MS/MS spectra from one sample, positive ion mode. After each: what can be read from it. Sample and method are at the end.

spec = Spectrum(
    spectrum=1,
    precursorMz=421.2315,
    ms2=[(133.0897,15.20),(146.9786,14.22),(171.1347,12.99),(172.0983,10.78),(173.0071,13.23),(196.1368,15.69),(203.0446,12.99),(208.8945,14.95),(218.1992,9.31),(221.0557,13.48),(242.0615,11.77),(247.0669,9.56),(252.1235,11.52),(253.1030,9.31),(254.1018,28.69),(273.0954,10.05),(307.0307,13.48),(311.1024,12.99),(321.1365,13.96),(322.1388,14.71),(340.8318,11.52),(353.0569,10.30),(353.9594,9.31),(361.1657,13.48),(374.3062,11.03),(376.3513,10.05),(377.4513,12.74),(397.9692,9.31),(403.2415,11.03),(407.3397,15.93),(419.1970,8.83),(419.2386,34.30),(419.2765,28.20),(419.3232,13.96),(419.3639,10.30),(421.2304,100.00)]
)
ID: Tentative composition C18H39NaO7P+. Much of the strong signal is not assigned to this ion. Observed at 569 s.

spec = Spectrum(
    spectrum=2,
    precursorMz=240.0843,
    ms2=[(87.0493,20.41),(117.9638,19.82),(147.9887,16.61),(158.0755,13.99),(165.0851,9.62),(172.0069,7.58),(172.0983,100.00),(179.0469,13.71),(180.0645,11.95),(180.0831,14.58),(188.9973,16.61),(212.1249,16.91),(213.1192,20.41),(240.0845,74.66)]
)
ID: Tentative composition C9H15NNaO5+. Another ion of the same compound would help confirm this. Observed at 575 s.

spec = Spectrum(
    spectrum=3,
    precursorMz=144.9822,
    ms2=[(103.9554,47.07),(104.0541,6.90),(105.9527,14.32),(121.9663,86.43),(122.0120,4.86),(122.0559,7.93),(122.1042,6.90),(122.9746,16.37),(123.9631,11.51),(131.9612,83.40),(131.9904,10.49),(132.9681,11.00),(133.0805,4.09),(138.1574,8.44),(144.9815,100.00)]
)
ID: Likely inorganic or metal-containing ion. Observed at 583 s.

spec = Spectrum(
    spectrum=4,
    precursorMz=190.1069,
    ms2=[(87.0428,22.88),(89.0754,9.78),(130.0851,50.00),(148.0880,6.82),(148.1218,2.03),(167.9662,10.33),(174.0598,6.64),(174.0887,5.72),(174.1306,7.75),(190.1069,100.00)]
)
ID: Neutral losses: C2H4O2 to 130.0851. Tentative composition C8H16NO4+. Observed at 583 s.

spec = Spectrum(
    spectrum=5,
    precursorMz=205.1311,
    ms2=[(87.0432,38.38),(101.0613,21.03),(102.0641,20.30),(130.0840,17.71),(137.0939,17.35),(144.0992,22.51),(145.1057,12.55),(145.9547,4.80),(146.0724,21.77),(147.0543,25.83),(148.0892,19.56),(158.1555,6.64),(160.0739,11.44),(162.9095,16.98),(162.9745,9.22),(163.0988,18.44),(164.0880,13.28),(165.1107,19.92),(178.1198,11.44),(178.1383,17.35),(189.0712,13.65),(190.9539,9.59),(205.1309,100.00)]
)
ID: Neutral losses: HCN to 178.1198, C2H7N to 160.0739. Formula: undetermined. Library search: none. Observed at 583 s.

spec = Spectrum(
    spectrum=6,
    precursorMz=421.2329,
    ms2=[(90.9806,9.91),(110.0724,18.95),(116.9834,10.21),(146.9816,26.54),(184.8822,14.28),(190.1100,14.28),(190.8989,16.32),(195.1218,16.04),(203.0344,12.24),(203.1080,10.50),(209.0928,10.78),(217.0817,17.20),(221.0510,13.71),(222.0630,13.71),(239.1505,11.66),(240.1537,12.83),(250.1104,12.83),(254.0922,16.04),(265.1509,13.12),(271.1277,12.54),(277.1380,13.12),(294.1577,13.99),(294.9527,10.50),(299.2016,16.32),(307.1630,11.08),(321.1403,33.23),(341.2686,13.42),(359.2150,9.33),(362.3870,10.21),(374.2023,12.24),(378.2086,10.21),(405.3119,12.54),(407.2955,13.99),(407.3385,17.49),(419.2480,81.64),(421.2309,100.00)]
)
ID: Main product ions: 341.2686 C18H38NaO4+, 307.1630 C12H29NaO5P+, 203.1080 C13H15O2+, 146.9816 C2H5NaO4P+. Tentative composition C18H39NaO7P+. Observed at 587 s.

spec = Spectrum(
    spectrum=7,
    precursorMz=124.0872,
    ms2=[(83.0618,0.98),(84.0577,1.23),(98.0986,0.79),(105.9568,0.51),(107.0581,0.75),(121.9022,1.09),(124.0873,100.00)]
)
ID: Tentative composition C6H10N3+. Observed at 590 s.

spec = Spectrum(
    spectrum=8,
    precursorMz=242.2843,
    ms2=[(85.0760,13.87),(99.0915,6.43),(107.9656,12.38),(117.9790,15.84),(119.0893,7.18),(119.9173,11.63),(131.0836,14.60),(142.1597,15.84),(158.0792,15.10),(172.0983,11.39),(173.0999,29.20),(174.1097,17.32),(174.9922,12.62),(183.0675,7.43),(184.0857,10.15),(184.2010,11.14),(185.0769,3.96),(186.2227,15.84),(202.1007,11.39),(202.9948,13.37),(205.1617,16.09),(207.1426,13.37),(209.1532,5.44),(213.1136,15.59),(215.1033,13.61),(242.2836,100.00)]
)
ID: Neutral losses: C4H8 to 186.2227. Main product ions: 186.2227 C12H28N+, 142.1597 C9H20N+. Tentative composition C16H36N+. Much of the strong signal is not assigned to this ion. Observed at 590 s.

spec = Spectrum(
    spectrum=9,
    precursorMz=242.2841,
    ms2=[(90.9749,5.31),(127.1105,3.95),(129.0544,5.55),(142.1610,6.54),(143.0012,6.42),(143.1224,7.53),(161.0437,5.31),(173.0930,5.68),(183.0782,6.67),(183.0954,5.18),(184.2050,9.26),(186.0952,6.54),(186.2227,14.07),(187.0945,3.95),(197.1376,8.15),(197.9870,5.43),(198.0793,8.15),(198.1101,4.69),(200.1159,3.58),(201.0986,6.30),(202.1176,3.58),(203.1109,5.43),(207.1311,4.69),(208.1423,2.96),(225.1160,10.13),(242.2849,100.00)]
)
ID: The ion is C16H36N+. Observed at 594 s.

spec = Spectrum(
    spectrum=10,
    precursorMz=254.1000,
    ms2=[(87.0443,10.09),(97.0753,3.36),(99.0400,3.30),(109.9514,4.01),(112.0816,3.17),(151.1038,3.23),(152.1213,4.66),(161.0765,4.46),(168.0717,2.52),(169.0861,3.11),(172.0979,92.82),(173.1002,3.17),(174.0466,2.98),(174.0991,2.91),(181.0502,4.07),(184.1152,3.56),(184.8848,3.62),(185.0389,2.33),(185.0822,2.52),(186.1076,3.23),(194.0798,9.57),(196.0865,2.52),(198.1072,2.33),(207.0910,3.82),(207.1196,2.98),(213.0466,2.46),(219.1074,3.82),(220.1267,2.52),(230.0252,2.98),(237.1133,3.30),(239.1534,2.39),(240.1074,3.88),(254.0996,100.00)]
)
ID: Neutral losses: C2H4O2 to 194.0798. Fragment formulas: 181.0502 C9H9O4+, 172.0979 C8H14NO3+, 87.0443 C4H7O2+. Tentative composition C10H17NNaO5+. Likely class: Carboxylic acids and derivatives. Observed at 595 s.
Structure candidates for C10H17NO5 [M+Na]+, most likely first: 2-[acetyl(2-acetyloxyethyl)amino]ethyl acetate, CC(=O)OCCN(CCOC(C)=O)C(C)=O, p=0.38; not listed, p=0.62

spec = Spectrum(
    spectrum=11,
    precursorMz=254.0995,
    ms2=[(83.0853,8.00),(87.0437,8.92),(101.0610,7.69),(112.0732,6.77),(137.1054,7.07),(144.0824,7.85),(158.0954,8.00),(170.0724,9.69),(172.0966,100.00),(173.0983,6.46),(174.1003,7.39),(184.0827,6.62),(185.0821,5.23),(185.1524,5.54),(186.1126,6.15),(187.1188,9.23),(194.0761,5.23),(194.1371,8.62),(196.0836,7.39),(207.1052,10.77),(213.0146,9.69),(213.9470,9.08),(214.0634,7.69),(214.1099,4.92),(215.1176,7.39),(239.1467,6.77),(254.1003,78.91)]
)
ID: Likely formula C10H17NO5 ([M+Na]+, ion C10H17NNaO5+). Likely class: Carboxylic acids and derivatives. This scan alone may not settle the call. Observed at 597 s.
Structure candidates for C10H17NO5 [M+Na]+, most likely first: 2-[acetyl(2-acetyloxyethyl)amino]ethyl acetate, CC(=O)OCCN(CCOC(C)=O)C(C)=O, p=0.34; (2-acetamido-3-acetyloxybutyl) acetate, CC(=O)NC(COC(C)=O)C(C)OC(C)=O, p=0.03; not listed, p=0.63

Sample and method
Source: Homo sapiens
MS platform: maXis
Run details: material: house floor surface swab
Project: Amazon urbanization skin and environmental samples
Repository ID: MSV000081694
